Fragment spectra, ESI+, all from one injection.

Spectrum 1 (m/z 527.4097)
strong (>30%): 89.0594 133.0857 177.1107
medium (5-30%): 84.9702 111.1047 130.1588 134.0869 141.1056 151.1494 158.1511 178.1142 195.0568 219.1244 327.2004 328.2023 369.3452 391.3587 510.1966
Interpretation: No formula scored well. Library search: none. RT 17.8 min.

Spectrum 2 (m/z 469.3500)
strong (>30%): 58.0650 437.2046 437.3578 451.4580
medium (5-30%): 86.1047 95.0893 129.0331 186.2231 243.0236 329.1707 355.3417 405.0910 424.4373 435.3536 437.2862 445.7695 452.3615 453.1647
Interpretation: Ion formula probably C27H49O6+. A better scan would help confirm this. RT 17.8 min.

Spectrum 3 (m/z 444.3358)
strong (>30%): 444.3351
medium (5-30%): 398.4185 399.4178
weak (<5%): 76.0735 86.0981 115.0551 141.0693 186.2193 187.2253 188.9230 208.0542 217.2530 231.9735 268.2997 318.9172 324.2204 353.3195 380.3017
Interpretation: Mass differences fit C6H8O6 to 268.2997. No formula scored well. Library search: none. RT 17.9 min.

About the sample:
Instrument: 6545 Q-TOF LC/MS
Run details: run type: blank
Data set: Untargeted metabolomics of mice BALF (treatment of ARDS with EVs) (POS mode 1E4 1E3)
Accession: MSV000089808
